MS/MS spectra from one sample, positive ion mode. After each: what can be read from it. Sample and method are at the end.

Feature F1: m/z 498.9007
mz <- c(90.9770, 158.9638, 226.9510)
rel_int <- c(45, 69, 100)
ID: Reads as salt cluster ion (C7H3O10F6Na6+). Observed at 1.7 min.

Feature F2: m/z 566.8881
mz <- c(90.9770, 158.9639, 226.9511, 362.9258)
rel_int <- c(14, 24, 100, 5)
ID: Likely inorganic or metal-containing ion. Observed at 1.8 min.

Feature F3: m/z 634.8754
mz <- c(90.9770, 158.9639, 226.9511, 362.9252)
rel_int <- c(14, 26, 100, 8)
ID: Likely inorganic or metal-containing ion. Observed at 1.8 min.

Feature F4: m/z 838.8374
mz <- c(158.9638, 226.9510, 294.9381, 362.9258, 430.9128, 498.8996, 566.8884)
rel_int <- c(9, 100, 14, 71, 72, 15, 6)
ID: Reads as salt cluster ion (C12H8O20F6Na11+). Observed at 1.8 min.

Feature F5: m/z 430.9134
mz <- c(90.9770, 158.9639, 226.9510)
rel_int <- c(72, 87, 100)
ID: Likely inorganic or metal-containing ion. Observed at 1.8 min.

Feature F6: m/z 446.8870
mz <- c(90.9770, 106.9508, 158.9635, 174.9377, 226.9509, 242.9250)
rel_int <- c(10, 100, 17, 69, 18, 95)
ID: Likely inorganic or metal-containing ion. Observed at 1.8 min.

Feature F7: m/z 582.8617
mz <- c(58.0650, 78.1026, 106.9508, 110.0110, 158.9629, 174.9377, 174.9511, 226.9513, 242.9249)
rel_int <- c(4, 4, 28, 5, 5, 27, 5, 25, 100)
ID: Likely inorganic or metal-containing ion. Observed at 1.8 min.

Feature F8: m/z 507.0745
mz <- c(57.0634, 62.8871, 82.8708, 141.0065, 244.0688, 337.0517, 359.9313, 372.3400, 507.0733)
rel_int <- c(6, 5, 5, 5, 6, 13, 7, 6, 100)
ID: Tentatively O=C(OCC1OC(OC(=O)c2cc(O)c(O)c(O)c2)C(O)C(O)C1O)c1cc(O)c(O)c(O)c1 or a related isomer (C20H20O14, [M+Na]+). Observed at 2.0 min.

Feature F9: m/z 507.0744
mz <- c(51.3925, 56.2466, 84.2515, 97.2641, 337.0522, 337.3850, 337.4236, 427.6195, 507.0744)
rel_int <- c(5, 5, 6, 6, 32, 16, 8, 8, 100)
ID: Ion formula C20H20NaO14+; adduct and structure open. A better scan would help confirm this. Observed at 3.2 min.

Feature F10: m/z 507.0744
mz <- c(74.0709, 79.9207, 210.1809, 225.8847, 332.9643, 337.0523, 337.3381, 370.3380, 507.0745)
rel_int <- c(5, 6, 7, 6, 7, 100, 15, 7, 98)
annotation <- c(NA, NA, NA, NA, NA, "C13H14NaO9+", NA, NA, "C20H20NaO14+ (precursor)")
ID: Ion formula probably C20H20NaO14+. Observed at 3.4 min.
Possible structures for C20H20O14 [M+Na]+ (probability): O=C(O)c1cc(O)c(O)c(OC2OC(COC(=O)c3cc(O)c(O)c(O)c3)C(O)C(O)C2O)c1, p=10% | something else, p=90%

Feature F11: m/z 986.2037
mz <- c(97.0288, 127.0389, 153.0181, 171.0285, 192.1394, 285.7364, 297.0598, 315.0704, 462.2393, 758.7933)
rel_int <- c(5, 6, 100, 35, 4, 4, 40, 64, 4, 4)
annotation <- c("C5H5O2+", "C6H7O3+", "C7H5O4+", "C7H7O5+", NA, NA, "C13H13O8+", "C13H15O9+", NA, NA)
ID: [2M+NH4]+ of C20H20O14; probably O=C(OCC1OC(OC(=O)c2cc(O)c(O)c(O)c2)C(O)C(O)C1O)c1cc(O)c(O)c(O)c1 or a near isomer. This ion alone may not settle the call. Observed at 3.4 min.

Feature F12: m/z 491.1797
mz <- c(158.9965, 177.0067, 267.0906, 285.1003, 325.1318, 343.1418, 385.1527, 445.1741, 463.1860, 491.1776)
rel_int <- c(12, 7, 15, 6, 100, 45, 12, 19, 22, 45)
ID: Mass differences fit CO to 463.1860, CH2O2 to 445.1741. Observed at 3.4 min.

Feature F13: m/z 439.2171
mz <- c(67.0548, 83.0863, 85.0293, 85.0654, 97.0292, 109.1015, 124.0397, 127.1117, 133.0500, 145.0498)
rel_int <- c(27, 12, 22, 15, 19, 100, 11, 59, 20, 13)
annotation <- c("C5H7+", "C6H11+", "C4H5O2+", "C5H9O+", "C5H5O2+", "C8H13+", NA, "C8H15O+", "C5H9O4+", "C6H9O4+")
ID: Ion C19H35O11+, likely [M+H]+ of C19H34O11; structure open. Observed at 3.6 min.

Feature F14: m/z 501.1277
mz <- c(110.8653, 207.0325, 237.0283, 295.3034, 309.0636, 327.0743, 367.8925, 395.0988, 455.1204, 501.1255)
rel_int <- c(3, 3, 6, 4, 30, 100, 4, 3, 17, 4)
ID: Formula candidates: C25H22N2NaO8+ (83% of fragment height). Observed at 3.9 min.

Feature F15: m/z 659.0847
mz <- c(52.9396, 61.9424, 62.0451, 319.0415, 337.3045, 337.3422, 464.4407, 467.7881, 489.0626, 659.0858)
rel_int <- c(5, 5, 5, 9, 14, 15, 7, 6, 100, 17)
annotation <- c(NA, NA, NA, "C13H12NaO8+", NA, NA, NA, NA, "C20H18NaO13+", "C27H24NaO18+ (precursor)")
ID: Ion formula probably C27H24NaO18+. Observed at 4.1 min.

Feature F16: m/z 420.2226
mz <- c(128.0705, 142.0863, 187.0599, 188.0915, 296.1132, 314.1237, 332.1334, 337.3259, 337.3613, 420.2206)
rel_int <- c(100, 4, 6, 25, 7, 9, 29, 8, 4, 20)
annotation <- c(NA, NA, "C8H11O5+", "C8H14NO4+", NA, NA, "C14H22NO8+ (loss of C5H12O)", NA, NA, "C19H34NO9+ (precursor)")
ID: Ion formula C19H34NO9+; adduct and structure open. A better scan would help confirm this. Observed at 4.1 min.

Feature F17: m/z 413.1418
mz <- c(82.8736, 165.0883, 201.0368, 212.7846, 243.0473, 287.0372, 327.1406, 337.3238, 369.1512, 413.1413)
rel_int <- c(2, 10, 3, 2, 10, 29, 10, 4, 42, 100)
annotation <- c(NA, "C8H14NaO2+", "C6H10NaO6+", NA, "C8H12NaO7+", "C9H12NaO9+", "C14H24NaO7+ (loss of C3H2O3)", NA, "C16H26NaO8+ (loss of CO2)", "C17H26NaO10+ (precursor)")
ID: Ion C17H26NaO10+, likely [M+Na]+ of C17H26O10; structure open. Observed at 4.2 min.
Possible structures for C17H26O10 [M+Na]+ (probability): CC(=O)CCC=C(C)COC1OC(COC(=O)CC(=O)O)C(O)C(O)C1O (in silico), p=15% | something else, p=85%

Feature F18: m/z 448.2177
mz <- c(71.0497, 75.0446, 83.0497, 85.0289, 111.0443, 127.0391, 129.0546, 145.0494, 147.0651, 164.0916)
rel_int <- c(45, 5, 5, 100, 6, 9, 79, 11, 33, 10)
annotation <- c("C4H7O+", "C3H7O2+", "C5H7O+", "C4H5O2+", "C6H7O2+", "C6H7O3+", "C6H9O3+", "C6H9O4+", "C6H11O4+", "C6H14NO4+")
ID: Tentatively CC1OC(OC2C(O)C(CO)OC(OCCc3ccccc3)C2O)C(O)C(O)C1O or a related isomer (C20H30O10, [M+NH4]+). Observed at 4.2 min.
Possible structures for C20H30O10 [M+NH4]+ (probability): 2-Phenylethyl D-rutinoside, CC1OC(OCC2OC(OCCc3ccccc3)C(O)C(O)C2O)C(O)C(O)C1O, p=30% | CC1OC(OC2C(O)C(CO)OC(OCCc3ccccc3)C2O)C(O)C(O)C1O, p=5% | CC1OC(OC2C(OCCc3ccccc3)OC(CO)C(O)C2O)C(O)C(O)C1O, p=4% | something else, p=61%

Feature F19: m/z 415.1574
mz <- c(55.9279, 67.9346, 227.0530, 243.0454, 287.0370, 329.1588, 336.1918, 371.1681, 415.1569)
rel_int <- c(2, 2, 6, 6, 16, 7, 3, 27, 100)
annotation <- c(NA, NA, "C8H12NaO6+", NA, "C9H12NaO9+", NA, NA, "C16H28NaO8+ (loss of CO2)", "C17H28NaO10+ (precursor)")
ID: Ion C17H28NaO10+, likely [M+Na]+ of C17H28O10; structure open. A better scan would help confirm this. Observed at 4.2 min.
Possible structures for C17H28O10 [M+Na]+ (probability): C=CC(C)(C)OC1OC(COC(=O)CC(C)(O)CC(=O)O)C(O)C(O)C1O (in silico), p=11% | CC(C)=CCOC1OC(COC(=O)CC(C)(O)CC(=O)O)C(O)C(O)C1O (in silico), p=3% | something else, p=86%

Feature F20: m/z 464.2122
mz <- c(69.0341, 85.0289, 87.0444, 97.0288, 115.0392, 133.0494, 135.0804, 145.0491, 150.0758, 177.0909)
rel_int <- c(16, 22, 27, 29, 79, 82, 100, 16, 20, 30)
annotation <- c("C4H5O+", "C4H5O2+", "C4H7O2+", "C5H5O2+", "C5H7O3+", "C5H9O4+", "C9H11O+", "C6H9O4+", "C5H12NO4+", "C11H13O2+")
ID: Tentatively COc1ccc(CCOC2OC(COC3OC(CO)C(O)C3O)C(O)C(O)C2O)cc1 or a related isomer (C20H30O11, [M+NH4]+). Likely class: Organooxygen compounds. Observed at 4.3 min.
Possible structures for C20H30O11 [M+NH4]+ (probability): COc1ccc(CCOC2OC(COC3OC(CO)C(O)C3O)C(O)C(O)C2O)cc1, p=36% | COc1ccc(CCOC2OC(COC3OCC(O)C(O)C3O)C(O)C(O)C2O)cc1, p=4% | something else, p=60%

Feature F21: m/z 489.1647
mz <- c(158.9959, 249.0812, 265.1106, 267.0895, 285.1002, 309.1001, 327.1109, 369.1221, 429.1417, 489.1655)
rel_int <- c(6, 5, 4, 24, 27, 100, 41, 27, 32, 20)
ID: Mass differences fit C6H10O5 to 327.1109, C6H12O6 to 309.1001. Observed at 4.4 min.

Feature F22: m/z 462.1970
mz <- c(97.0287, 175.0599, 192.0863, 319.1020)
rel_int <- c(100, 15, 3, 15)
annotation <- c("C5H5O2+", "C7H11O5+", NA, "C13H19O9+")
ID: Ion C20H32NO11+, likely [M+NH4]+ of C20H28O11; structure open. A better scan would help confirm this. Observed at 4.5 min.
Possible structures for C20H28O11 [M+NH4]+ (probability): Forsythenside L, C=CCc1ccc(OC2OC(COC3OCC(O)C(O)C3O)C(O)C(O)C2O)c(O)c1, p=10% | C=CCc1ccc(O)c(OC2OC(COC3OCC(O)C(O)C3O)C(O)C(O)C2O)c1, p=10% | something else, p=80%

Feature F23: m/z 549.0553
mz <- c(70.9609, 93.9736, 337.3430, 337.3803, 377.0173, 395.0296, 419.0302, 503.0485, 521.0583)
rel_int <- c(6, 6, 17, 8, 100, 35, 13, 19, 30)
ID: Formula candidates: C20H23O14P2+ (77% of fragment height). Mass differences fit CH2O2 to 503.0485. Observed at 4.5 min.

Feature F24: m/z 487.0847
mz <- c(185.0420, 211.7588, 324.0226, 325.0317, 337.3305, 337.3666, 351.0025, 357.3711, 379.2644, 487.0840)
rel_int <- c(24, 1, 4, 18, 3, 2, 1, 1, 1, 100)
annotation <- c("C6H10NaO5+", NA, "C15H9NaO7+•", "C15H10NaO7+", NA, NA, NA, NA, NA, "C21H20NaO12+ (precursor)")
ID: Tentatively Isoquercitroside, O=c1c(OC2OC(C(O)CO)C(O)C2O)c(-c2ccc(O)c(O)c2)oc2cc(O)cc(O)c12 or a related isomer (C21H20O12, [M+Na]+). A better scan would help confirm this. Observed at 4.5 min.
Possible structures for C21H20O12 [M+Na]+ (probability): Isoquercitroside, O=c1c(OC2OC(C(O)CO)C(O)C2O)c(-c2ccc(O)c(O)c2)oc2cc(O)cc(O)c12, p=40% | O=c1c(OC2OC(CO)C(O)C(O)C2O)c(-c2ccc(O)c(O)c2)oc2c(O)ccc(O)c12, p=4% | O=c1c(OC2OC(O)C(O)C(O)C2CO)c(-c2ccc(O)c(O)c2)oc2cc(O)cc(O)c12, p=3% | O=c1c(OC2OC(C(O)CO)C(O)C2O)c(-c2ccc(O)cc2)oc2c(O)c(O)cc(O)c12, p=3% | O=c1c(OC2OC(CO)C(O)C(O)C2O)c(-c2ccc(O)c(O)c2)oc2ccc(O)c(O)c12, p=3% | something else, p=47%

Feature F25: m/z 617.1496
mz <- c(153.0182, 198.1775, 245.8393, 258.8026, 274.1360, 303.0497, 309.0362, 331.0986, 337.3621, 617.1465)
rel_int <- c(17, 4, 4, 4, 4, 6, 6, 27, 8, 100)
annotation <- c("C7H5O4+", NA, NA, NA, "C20H18O+•", "C15H11O7+", "C15H10NaO6+", "C12H20NaO9+", NA, "C27H30NaO15+ (precursor)")
ID: Tentatively kaempferol-3-O-rutinoside, CC1OC(OCC2OC(Oc3c(-c4ccc(O)cc4)oc4cc(O)cc(O)c4c3=O)C(O)C(O)C2O)C(O)C(O)C1O or a related isomer (C27H30O15, [M+Na]+). Observed at 4.6 min.
Possible structures for C27H30O15 [M+Na]+ (probability): kaempferol-3-O-rutinoside, CC1OC(OCC2OC(Oc3c(-c4ccc(O)cc4)oc4cc(O)cc(O)c4c3=O)C(O)C(O)C2O)C(O)C(O)C1O, p=49% | something else, p=51%

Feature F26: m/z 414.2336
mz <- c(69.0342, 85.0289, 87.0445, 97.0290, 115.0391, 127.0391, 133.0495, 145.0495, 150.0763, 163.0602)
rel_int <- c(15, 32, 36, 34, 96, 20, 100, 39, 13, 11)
annotation <- c("C4H5O+", "C4H5O2+", "C4H7O2+", "C5H5O2+", "C5H7O3+", "C6H7O3+", "C5H9O4+", "C6H9O4+", "C5H12NO4+", "C6H11O5+")
ID: Tentatively hexyl 6-O-pentopyranosylhexopyranoside, CCCCCCOC1OC(COC2OCC(O)C(O)C2O)C(O)C(O)C1O or a related isomer (C17H32O10, [M+NH4]+). Observed at 4.6 min.
Possible structures for C17H32O10 [M+NH4]+ (probability): hexyl 6-O-pentopyranosylhexopyranoside, CCCCCCOC1OC(COC2OCC(O)C(O)C2O)C(O)C(O)C1O, p=57% | 1-Hexanol arabinosylglucoside, CCCCCCOC1OC(COC2OC(CO)C(O)C2O)C(O)C(O)C1O, p=3% | something else, p=40%

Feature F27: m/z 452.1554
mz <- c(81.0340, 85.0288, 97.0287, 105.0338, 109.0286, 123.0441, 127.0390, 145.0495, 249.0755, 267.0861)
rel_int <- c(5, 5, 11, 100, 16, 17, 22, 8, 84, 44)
annotation <- c("C5H5O+", "C4H5O2+", "C5H5O2+", "C7H5O+", "C6H5O2+", "C7H7O2+", "C6H7O3+", "C6H9O4+", "C13H13O5+", "C13H15O6+")
ID: Tentatively COc1cc(C(=O)O)ccc1OC1OC(COC(=O)c2ccccc2)C(O)C(O)C1O or a related isomer (C21H22O10, [M+NH4]+). Observed at 4.6 min.
Possible structures for C21H22O10 [M+NH4]+ (probability): COc1cc(C(=O)O)ccc1OC1OC(COC(=O)c2ccccc2)C(O)C(O)C1O, p=28% | COc1ccc(OC2OC(COC(=O)c3ccccc3)C(O)C(O)C2O)c(C(=O)O)c1, p=4% | something else, p=68%

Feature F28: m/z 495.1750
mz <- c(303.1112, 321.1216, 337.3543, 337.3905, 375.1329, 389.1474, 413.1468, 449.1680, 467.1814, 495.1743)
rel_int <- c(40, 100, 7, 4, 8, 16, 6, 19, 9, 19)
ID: Formula candidates: C18H31N4O10S+ (85% of fragment height). Mass differences fit CH2O2 to 449.1680. Observed at 4.6 min.

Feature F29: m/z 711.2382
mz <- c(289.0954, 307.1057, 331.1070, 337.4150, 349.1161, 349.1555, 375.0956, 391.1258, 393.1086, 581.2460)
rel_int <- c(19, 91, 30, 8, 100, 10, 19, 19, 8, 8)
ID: Ion formula probably C31H42NaO17+. The selected precursor is its M+2 isotope peak. Observed at 4.7 min.

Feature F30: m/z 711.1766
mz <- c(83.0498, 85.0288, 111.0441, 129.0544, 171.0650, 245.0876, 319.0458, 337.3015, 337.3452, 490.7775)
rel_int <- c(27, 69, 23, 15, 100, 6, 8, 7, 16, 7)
annotation <- c("C5H7O+", "C4H5O2+", "C6H7O2+", "C6H9O3+", "C8H11O4+", "C7H17O9+", "C15H11O8+", NA, NA, NA)
ID: Ion formula probably C31H35O19+. Observed at 4.8 min.

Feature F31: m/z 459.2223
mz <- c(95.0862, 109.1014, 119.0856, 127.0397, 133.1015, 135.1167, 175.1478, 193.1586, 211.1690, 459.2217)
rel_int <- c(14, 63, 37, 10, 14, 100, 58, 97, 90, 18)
annotation <- c("C7H11+", "C8H13+", "C9H11+", "C6H7O3+", "C10H13+", "C10H15+", "C13H19+", "C13H21O+", "C13H23O2+", "C22H35O10+ (precursor)")
ID: Tentatively CC1=CC(=O)CC(C)(C)C1CCC(C)OC1OC(COC(=O)CC(=O)O)C(O)C(O)C1O or a related isomer (C22H34O10, [M+H]+). Observed at 5.1 min.
Possible structures for C22H34O10 [M+H]+ (probability): CC1=CC(=O)CC(C)(C)C1CCC(C)OC1OC(COC(=O)CC(=O)O)C(O)C(O)C1O, p=70% | something else, p=30%

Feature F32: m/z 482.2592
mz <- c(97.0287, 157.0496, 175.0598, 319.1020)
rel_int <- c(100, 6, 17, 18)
annotation <- c("C5H5O2+", "C7H9O4+", "C7H11O5+", NA)
ID: Ion C21H40NO11+, likely [M+NH4]+ of C21H36O11; structure open. A better scan would help confirm this. Observed at 5.7 min.

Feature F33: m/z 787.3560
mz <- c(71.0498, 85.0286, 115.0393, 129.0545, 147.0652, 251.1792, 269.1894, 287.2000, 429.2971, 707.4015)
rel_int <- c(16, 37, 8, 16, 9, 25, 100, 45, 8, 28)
annotation <- c("C4H7O+", "C4H5O2+", "C5H7O3+", "C6H9O3+", "C6H11O4+", "C19H23+", "C19H25O+", "C19H27O2+", NA, "C38H59O12+ (loss of SO3)")
ID: Ion C38H59O15S+, likely [M+H]+ of C38H58O15S; structure open. Observed at 6.0 min.
Possible structures for C38H58O15S [M+H]+ (probability): C=C1CCC2(OC1)OC1CC3C4CC=C5CC(O)CC(OC6OCC(OS(=O)(=O)O)C(O)C6OC6OC(C)C(O)C(O)C6O)C5(C)C4CCC3(C)C1C2C, p=43% | C=C1COC2(CC1O)OC1CC3C4CC=C5CC(O)CC(OC6OCC(S(=O)(=O)O)C(O)C6OC6OC(C)C(O)C(O)C6O)C5(C)C4CCC3(C)C1C2C, p=3% | something else, p=54%

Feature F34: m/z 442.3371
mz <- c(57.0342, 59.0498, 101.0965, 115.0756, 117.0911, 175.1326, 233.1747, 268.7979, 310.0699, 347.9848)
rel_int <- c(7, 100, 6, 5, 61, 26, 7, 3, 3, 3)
annotation <- c("C3H5O+", "C3H7O+", "C6H13O+", "C6H11O2+", "C6H13O2+", "C9H19O3+", "C12H25O4+", NA, NA, NA)
ID: [M+NH4]+ of C21H44O8, probably PPG (7), CC(O)COC(C)COC(C)COC(C)COC(C)COC(C)COC(C)CO. Observed at 6.1 min.
Possible structures for C21H44O8 [M+NH4]+ (probability): PPG (7), CC(O)COC(C)COC(C)COC(C)COC(C)COC(C)COC(C)CO, p=85% | CC(O)COCC(C)OCC(C)OCC(C)OCC(C)OCC(C)OCC(C)O, p=3% | something else, p=12%

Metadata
Source: Crassula rupestris
MS platform: Orbitrap Fusion
Run details: setting: botanical garden, adult live plants; material: flower
Study: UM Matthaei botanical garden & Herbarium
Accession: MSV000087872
